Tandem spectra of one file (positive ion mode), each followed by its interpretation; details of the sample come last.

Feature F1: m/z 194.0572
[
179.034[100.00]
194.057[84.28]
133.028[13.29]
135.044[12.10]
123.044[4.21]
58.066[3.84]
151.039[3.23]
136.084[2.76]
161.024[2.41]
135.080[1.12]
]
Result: Probably not a sample metabolite as such: calcium adduct ion, CaC4H14N2O4+. (p = 0.63). Eluted at 118 s.

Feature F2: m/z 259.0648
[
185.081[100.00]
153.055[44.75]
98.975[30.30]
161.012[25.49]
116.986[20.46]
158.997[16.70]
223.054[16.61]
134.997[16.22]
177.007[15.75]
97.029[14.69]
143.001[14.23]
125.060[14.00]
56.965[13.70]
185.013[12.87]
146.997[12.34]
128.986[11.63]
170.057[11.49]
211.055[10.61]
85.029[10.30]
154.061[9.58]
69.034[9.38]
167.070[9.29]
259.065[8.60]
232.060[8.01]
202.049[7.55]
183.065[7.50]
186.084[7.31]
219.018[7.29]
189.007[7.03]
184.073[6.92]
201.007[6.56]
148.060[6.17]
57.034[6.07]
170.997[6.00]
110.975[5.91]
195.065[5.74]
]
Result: Low-mass fragments fit 167.070 C9H11O3+, 153.055 C8H9O3+, 125.060 C7H9O2+, 97.029 C5H5O2+, 85.029 C4H5O2+, 69.034 C4H5O+, 57.034 C3H5O+. Eluted at 116 s.

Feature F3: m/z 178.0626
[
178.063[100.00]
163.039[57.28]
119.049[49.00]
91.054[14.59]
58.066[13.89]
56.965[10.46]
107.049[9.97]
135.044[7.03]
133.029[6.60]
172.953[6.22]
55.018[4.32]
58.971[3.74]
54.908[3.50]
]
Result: Probably not a sample metabolite as such: calcium adduct ion, CaC4H14N2O3+. (p = 0.57). Eluted at 121 s.

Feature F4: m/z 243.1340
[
197.128[100.00] = C10H17N2O2+ (loss of CH2O2)
86.097[97.12] = C5H12N+ (loss of C6H7NO4)
84.045[70.56] = C4H6NO+ (loss of C7H13NO3)
132.102[43.85] = C6H14NO2+ (loss of C5H5NO2)
129.066[39.89] = C5H9N2O2+ (loss of C6H10O2)
199.064[25.39]
217.075[21.12]
201.044[15.88]
102.091[9.25] = C5H12NO+ (loss of C6H7NO3)
69.070[8.33] = C5H9+ (loss of C6H10N2O4)
185.000[8.15]
225.044[7.48]
55.055[5.68] = C4H7+ (loss of C7H12N2O4)
173.028[4.79]
219.054[4.46]
169.134[4.44] = C9H17N2O+ (loss of C2H2O3)
56.965[4.15]
98.975[3.49]
73.947[3.38]
171.980[3.17]
]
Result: Ion C11H19N2O4+, likely [M+H]+ of C11H18N2O4; structure open. Class: Carboxylic acids and derivatives. (p = 0.81). Eluted at 113 s.
Structure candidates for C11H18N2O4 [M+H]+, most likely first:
- 3-(5-butan-2-yl-3,6-dioxopiperazin-2-yl)propanoic acid, CCC(C)C1NC(=O)C(CCC(=O)O)NC1=O 0.04
- PyroglutamylIsoleucine, CCC(C)C(NC(=O)C1CCC(=O)N1)C(=O)O 0.04
- Pyroglutamylleucine, CC(C)CC(NC(=O)C1CCC(=O)N1)C(=O)O 0.04
- other 0.88

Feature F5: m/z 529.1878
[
529.190[100.00] = C22H34NaO13+ precursor
317.084[36.23] = C11H18NaO9+
205.048[10.43] = C9H10NaO4+
234.086[7.45] = C11H15NaO4+•
509.079[5.61]
397.146[5.41]
383.097[5.15]
152.966[4.75] = C2HO8+
218.984[4.33]
138.883[4.10]
61.081[3.63]
]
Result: Ion C22H34NaO13+, likely [M+Na]+ of C22H34O13; structure open. This scan alone may not settle the call. (p = 0.90). Eluted at 124 s.

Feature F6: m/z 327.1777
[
327.178[100.00] = C15H28NaO6+ precursor
309.168[16.11] = C15H26NaO5+ (loss of H2O)
309.134[4.89]
267.158[4.15] = C15H23O4+ (loss of H5NaO2)
116.986[4.14]
304.340[3.40]
89.060[3.10] = C4H9O2+
116.977[2.73]
87.891[2.60]
]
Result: Ion formula probably C15H28NaO6+. (p = 0.60). Eluted at 119 s.

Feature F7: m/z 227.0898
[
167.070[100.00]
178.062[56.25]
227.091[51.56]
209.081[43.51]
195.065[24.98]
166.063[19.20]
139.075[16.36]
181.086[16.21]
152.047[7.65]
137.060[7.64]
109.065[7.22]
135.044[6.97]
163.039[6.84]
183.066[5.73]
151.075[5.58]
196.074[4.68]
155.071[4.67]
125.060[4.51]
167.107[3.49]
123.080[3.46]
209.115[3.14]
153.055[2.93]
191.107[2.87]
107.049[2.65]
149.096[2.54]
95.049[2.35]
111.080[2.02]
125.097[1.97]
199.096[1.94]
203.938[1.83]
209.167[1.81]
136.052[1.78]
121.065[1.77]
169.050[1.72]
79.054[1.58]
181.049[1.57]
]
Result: Low-mass fragments fit 167.070 C9H11O3+, 139.075 C8H11O2+, 109.065 C7H9O+. Eluted at 115 s.

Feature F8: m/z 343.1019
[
181.050[100.00] = C9H9O4+ (loss of C6H10O5)
97.029[22.16] = C5H5O2+
127.039[5.83] = C6H7O3+
85.028[5.06] = C4H5O2+
140.046[4.86]
155.070[4.74] = C8H11O3+ (loss of C7H8O6)
81.034[4.15] = C5H5O+
109.028[3.89]
298.820[3.37]
69.034[2.89]
60.899[2.69]
218.149[2.62]
73.029[2.51]
]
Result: Tentatively COc1cc(C(=O)OCC2OC(O)C(O)C(O)C2O)cc(OC)c1O or a related isomer (C15H20O10, [M+H-H2O]+). Class: Tannins. (p = 0.57). Eluted at 114 s.
Structure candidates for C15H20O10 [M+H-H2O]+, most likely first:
- COc1cc(C(=O)OCC2OC(O)C(O)C(O)C2O)cc(OC)c1O 0.57
- Benzoic acid + 1O, 2MeO, O-Hex, COc1cc(C(=O)OC2OC(CO)C(O)C(O)C2O)cc(OC)c1O 0.05
- other 0.38

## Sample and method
Species: Homo sapiens
Mass spectrometer: Q Exactive
Run details: clinical group: Staphylococcus aureus device infection; time: day 35; material: skin swab; extract: ethanol-water (1:1); treatment: bacteriophage therapy with antibiotics; method: C18 reverse phase, positive ESI, Q Exactive
Data set: Bacteriophage
Tags: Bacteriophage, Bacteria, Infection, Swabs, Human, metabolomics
